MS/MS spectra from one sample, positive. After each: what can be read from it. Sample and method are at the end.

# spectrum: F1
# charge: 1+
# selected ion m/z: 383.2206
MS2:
57.0703 8 C4H9+
67.0546 14 C5H7+
69.0704 10 C5H9+
81.0700 38 C6H9+
95.0855 38 C7H11+
105.0700 14 C8H9+
107.0855 26 C8H11+
109.0650 11 C7H9O+
109.1012 15 C8H13+
114.0910 13
121.1010 15 C9H13+
127.1115 9 C8H15O+
133.1007 11 C10H13+
135.1168 10 C10H15+
145.1005 9 C11H13+
147.1168 13 C11H15+
149.1325 12 C11H17+
159.1168 9 C12H15+
161.1328 11 C12H17+
187.1479 12 C14H19+
189.1644 9 C14H21+
201.1636 12 C15H21+
203.1795 10 C15H23+
227.1804 10 C17H23+
319.2233 8
365.2079 56
365.3196 13
383.2210 100 C24H31O4+ precursor
Call: Tentative composition C24H31O4+. It comes off at 5.3 min.
Structure candidates for C24H30O4 [M+H]+, most likely first: C=C1CC(C)(C)C2CC(O)CCC2(C)C1COc1ccc2ccc(=O)oc2c1: 0.10 | CC1=CCC2C(C)(C)C(O)CCC2(C)C1COc1ccc2ccc(=O)oc2c1: 0.05 | none of these: 0.85

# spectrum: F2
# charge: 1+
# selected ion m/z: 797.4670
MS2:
85.0285 30 C4H5O2+
91.0390 21 C3H7O3+
95.0855 41 C7H11+
97.0284 16 C5H5O2+
107.0855 21 C8H11+
109.1012 36 C8H13+
121.1012 21 C9H13+
123.1168 17 C9H15+
127.0390 17 C6H7O3+
133.1012 18 C10H13+
135.1168 24 C10H15+
141.0181 100 C6H5O4+
145.0497 17 C6H9O4+
147.1169 16 C11H15+
149.1326 19 C11H17+
159.0287 18 C6H7O5+
161.1326 23 C12H17+
163.0601 25 C6H11O5+
163.1480 21 C12H19+
175.1482 21 C13H19+
177.1636 24 C13H21+
189.1637 22 C14H21+
201.1639 17 C15H21+
203.1794 42 C15H23+
215.1794 17 C16H23+
217.1951 23 C16H25+
423.3620 50 C30H47O+
441.3724 33 C30H49O2+
Call: Tentatively Soyasaponin III, CC1(C)CC(O)C2(C)CCC3(C)C(=CCC4C5(C)CCC(OC6OC(C(=O)O)C(O)C(O)C6OC6OC(CO)C(O)C(O)C6O)C(C)(CO)C5CCC43C)C2C1 or a related isomer (C42H68O14, [M+H]+). It comes off at 5.1 min.
Structure candidates for C42H68O14 [M+H]+, most likely first: Soyasaponin III, CC1(C)CC(O)C2(C)CCC3(C)C(=CCC4C5(C)CCC(OC6OC(C(=O)O)C(O)C(O)C6OC6OC(CO)C(O)C(O)C6O)C(C)(CO)C5CCC43C)C2C1: 0.29 | none of these: 0.71

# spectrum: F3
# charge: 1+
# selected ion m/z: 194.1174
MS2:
58.0656 25 C3H8N+
67.0545 3
71.9522 14
81.0701 6 C6H9+
93.0699 3 C7H9+
95.0856 6 C7H11+ (loss of C4H5NO2)
105.0697 3 C8H9+ (loss of C3H7NO2)
107.0491 4 C7H7O+ (loss of C4H9NO)
107.0854 3
109.1010 2
111.9684 9
112.9665 3
112.9782 4
119.0854 3 C9H11+ (loss of C2H5NO2)
129.9789 4
130.9890 6
133.1010 5 C10H13+ (loss of CH3NO2)
135.0439 71 C8H7O2+ (loss of C3H9N)
135.1168 5 C10H15+ (loss of CHNO2)
147.1170 2
175.1486 5
194.1175 100 C11H16NO2+ precursor
Call: Likely formula C11H16NO2 ([M]+, ion C11H16NO2+). It comes off at 5.2 min.
Structure candidates for C11H16NO2 [M]+, most likely first: (4-carboxyphenyl)methyl-trimethylazanium, C[N+](C)(C)Cc1ccc(C(=O)O)cc1: 0.48 | (3-carboxyphenyl)methyl-trimethylazanium, C[N+](C)(C)Cc1cccc(C(=O)O)c1: 0.03 | none of these: 0.49

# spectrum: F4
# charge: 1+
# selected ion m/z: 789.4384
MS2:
91.9085 6
137.0208 5 C5H6NaO3+
138.9131 5
161.1227 4
163.0004 6 C6H4NaO4+
181.0105 10 C6H6NaO5+
239.0531 37 C9H12NaO6+
313.0522 35 C11H14NaO9+
331.0631 100 C11H16NaO10+
398.0424 5
481.3673 7 C32H49O3+
616.9030 5
681.7925 5
745.0496 6
789.4452 7 C41H66NaO13+ precursor
Call: Likely formula C41H66O13 ([M+Na]+, ion C41H66NaO13+). It comes off at 5.2 min.

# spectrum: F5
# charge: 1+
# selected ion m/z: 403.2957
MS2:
67.0545 21 C5H7+
69.0704 12 C5H9+
72.0810 16 C4H10N+
81.0699 33 C6H9+
95.0855 10 C7H11+
109.1010 10 C8H13+
114.0912 59 C6H12NO+
119.0854 10 C9H11+
123.1167 14 C9H15+
129.0697 12 C10H9+
131.1178 36 C6H15N2O+
143.0852 9 C11H11+
147.0802 34 C10H11O+
151.0751 16 C9H11O2+
157.1004 10 C12H13+
161.0958 12 C11H13O+
163.0753 18 C10H11O2+
171.1171 11 C13H15+
175.0753 34 C11H11O2+
175.1112 17 C12H15O+
185.0957 9 C13H13O+
203.1059 11 C13H15O2+
227.1791 13 C17H23+
245.1902 18 C17H25O+
255.1736 15 C18H23O+
273.1846 24 C18H25O2+
344.2587 27 C22H34NO2+ (loss of C2H5NO)
403.2946 100 C24H39N2O3+ precursor
Call: Tentative composition C24H39N2O3+. It comes off at 5.3 min.

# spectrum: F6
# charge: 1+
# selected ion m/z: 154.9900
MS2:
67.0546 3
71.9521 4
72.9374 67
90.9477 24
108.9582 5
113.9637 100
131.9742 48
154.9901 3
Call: Reads as inorganic or metal-containing ion. It comes off at 5.2 min.

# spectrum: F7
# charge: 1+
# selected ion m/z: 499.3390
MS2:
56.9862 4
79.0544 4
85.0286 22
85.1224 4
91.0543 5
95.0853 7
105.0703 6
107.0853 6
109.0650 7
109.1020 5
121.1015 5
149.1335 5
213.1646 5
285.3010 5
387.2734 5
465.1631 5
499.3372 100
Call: Low-mass fragments fit 121.1015 C9H13+, 109.0650 C7H9O+, 107.0853 C8H11+, 105.0703 C8H9+, 95.0853 C7H11+, 91.0543 C7H7+, 85.0286 C4H5O2+, 79.0544 C6H7+. Possible markers: 91.0543 (benzyl or tropylium). It comes off at 5.1 min.

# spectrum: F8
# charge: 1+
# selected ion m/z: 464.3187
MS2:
75.0265 100 C3H7S+
81.0700 5 C6H9+
92.0529 26 C3H10NS+
95.0855 5 C7H11+
105.0701 4 C8H9+
107.0854 5 C8H11+
133.1011 5 C10H13+
135.1171 5 C10H15+
145.1012 5 C11H13+
147.1167 5 C11H15+
157.1015 5 C12H13+
159.1162 7 C12H15+
171.1170 4
174.0947 13 C8H16NOS+
183.1171 4
199.1479 6 C15H19+
209.1324 13 C16H17+
213.1635 10 C16H21+
223.1488 4
225.1635 4 C17H21+
227.1427 13 C16H19O+
227.1785 8 C17H23+
319.2420 20 C24H31+
337.2524 29 C24H33O+
380.2949 4
428.2982 53 C27H42NOS+ (loss of 2 H2O)
429.3013 10
446.3082 7 C27H44NO2S+ (loss of H2O)
Call: [M+H-H2O]+ of C27H47NO4S; best candidate, uncertain: CSCCNC(=O)CCC(C)C1CCC2C3C(O)CC4CC(O)CCC4(C)C3CC(O)C12C. Likely class: Steroids and steroid derivatives. It comes off at 5.1 min.
Structure candidates for C27H47NO4S [M+H-H2O]+, most likely first: CSCCNC(=O)CCC(C)C1CCC2C3C(O)CC4CC(O)CCC4(C)C3CC(O)C12C: 0.58 | CSCCNC(=O)CCC(C)C1CCC2C3C(O)C(O)C4CC(O)CCC4(C)C3CCC12C: 0.09 | none of these: 0.33

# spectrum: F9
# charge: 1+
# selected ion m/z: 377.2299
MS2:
79.0544 1 C6H7+
81.0698 3 C6H9+
86.9560 2
95.0853 3 C7H11+
109.1007 3 C8H13+
119.0480 2
119.0853 1 C9H11+
121.1007 2 C9H13+
133.1010 2 C10H13+
153.0881 2 C7H14NaO2+
247.1305 24 C13H20NaO3+
285.3476 2
295.2083 2
359.2230 2
377.2295 100 C20H34NaO5+ precursor
Call: Likely formula C20H34O5 ([M+Na]+, ion C20H34NaO5+). It comes off at 5.2 min.

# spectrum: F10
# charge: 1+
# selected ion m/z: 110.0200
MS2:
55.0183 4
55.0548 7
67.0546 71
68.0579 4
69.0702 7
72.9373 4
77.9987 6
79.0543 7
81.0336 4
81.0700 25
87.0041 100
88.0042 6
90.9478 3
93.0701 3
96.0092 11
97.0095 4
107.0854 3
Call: No annotation. It comes off at 5.1 min.

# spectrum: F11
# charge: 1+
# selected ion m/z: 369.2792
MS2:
67.0544 7 C5H7+
69.0701 7 C5H9+
79.0543 6 C6H7+
81.0700 14 C6H9+
93.0697 10 C7H9+
95.0855 15 C7H11+
105.0699 13 C8H9+
107.0855 13 C8H11+
109.1013 10 C8H13+
115.0753 4 C6H11O2+
119.0858 13 C9H11+
121.1009 11 C9H13+
131.0852 9 C10H11+
133.1014 14 C10H13+
135.1164 8 C10H15+
145.1010 20 C11H13+
147.1167 12 C11H15+
149.0961 7 C10H13O+
157.1009 7 C12H13+
159.1170 19 C12H15+
161.1325 11 C12H17+
173.1324 6 C13H17+
187.0362 26
199.1480 7 C15H19+
213.1636 11 C16H21+
227.1797 7 C17H23+
241.1955 7 C18H25+
369.2791 100 C25H37O2+ precursor
Call: Tentative composition C25H37O2+. It comes off at 5.3 min.

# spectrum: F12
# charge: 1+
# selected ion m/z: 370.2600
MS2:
67.0545 9 C5H7+
81.0699 29 C6H9+
93.0699 9 C7H9+
95.0854 30 C7H11+
105.0699 14 C8H9+
107.0858 20 C8H11+
109.1010 13 C8H13+
119.0856 12 C9H11+
121.1009 10 C9H13+
131.0857 8 C10H11+
133.1011 28 C10H13+
143.0856 10 C11H11+
145.1009 23 C11H13+
147.1167 29 C11H15+
149.0961 14 C10H13O+
154.1225 9 C9H16NO+
157.1012 25 C12H13+
159.1168 29 C12H15+
177.1274 8 C12H17O+
197.1320 9 C15H17+
199.1486 8 C15H19+
211.1474 9
275.2007 8 C18H27O2+ (loss of C2H9NO3)
317.2266 9
335.2375 33
347.1522 8
353.2481 77
370.2589 100 C20H36NO5+ precursor
Call: Tentative composition C20H36NO5+. It comes off at 5.2 min.

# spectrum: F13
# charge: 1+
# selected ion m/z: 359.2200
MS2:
67.0545 11 C5H7+
69.0702 8 C5H9+
71.0858 26 C5H11+
79.0542 12 C6H7+
81.0698 13 C6H9+
85.0650 6 C5H9O+
91.0543 11 C7H7+
93.0694 11 C7H9+
95.0854 10 C7H11+
99.0804 27 C6H11O+
105.0699 25 C8H9+
107.0488 7 C7H7O+
107.0853 12 C8H11+
109.1016 8 C8H13+
121.1009 11 C9H13+
133.1011 26 C10H13+
135.1171 12 C10H15+
145.1009 8 C11H13+
149.1331 8 C11H17+
152.1712 6
161.1315 6 C12H17+
191.0678 34 C9H12NaO3+
264.2016 7
341.2077 29 C20H30NaO3+ (loss of H2O)
341.2449 7
359.2194 100 C20H32NaO4+ precursor
Call: Tentative composition C20H32NaO4+. Another ion of the same compound would help confirm this. It comes off at 5.3 min.

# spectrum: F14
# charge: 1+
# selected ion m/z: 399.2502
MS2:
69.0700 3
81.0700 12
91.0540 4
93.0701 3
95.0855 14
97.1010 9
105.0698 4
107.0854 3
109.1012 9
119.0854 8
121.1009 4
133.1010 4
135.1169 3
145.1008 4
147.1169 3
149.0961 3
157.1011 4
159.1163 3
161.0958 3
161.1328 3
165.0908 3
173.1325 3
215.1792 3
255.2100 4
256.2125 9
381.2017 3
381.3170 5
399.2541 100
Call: Low-mass fragments fit 173.1325 C13H17+, 161.1328 C12H17+, 159.1163 C12H15+, 157.1011 C12H13+, 149.0961 C10H13O+, 147.1169 C11H15+, 145.1008 C11H13+, 135.1169 C10H15+, 133.1010 C10H13+, 121.1009 C9H13+, 119.0854 C9H11+, 109.1012 C8H13+, 107.0854 C8H11+, 105.0698 C8H9+, 97.1010 C7H13+, 95.0855 C7H11+, 93.0701 C7H9+, 91.0540 C7H7+, 81.0700 C6H9+, 69.0700 C5H9+. Possible markers: 91.0540 (benzyl or tropylium). Tentative formulas, best first: C18H40O7P+ 0.33. It comes off at 5.1 min.

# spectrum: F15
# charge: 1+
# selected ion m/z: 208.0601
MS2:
84.9598 24
102.9702 5
125.9864 4
143.9968 7
146.0600 13 C9H8NO+ (loss of CH2O3)
147.1167 3
149.0597 3
149.1322 2
162.0549 100 C9H8NO2+ (loss of CH2O2)
163.0585 5
190.0502 4
Call: Likely formula C10H9NO4 ([M+H]+, ion C10H10NO4+). It comes off at 5.2 min.

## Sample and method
Species: Homo sapiens
Acquired on: Q Exactive
Preparation in this study: Fecal samples resuspended in 5 or 50 percent ACN or MeOH; Q Exactive LC-MS/MS.
Material: feces
Extract: 5% methanol
Study: Fecal characterization test dataset
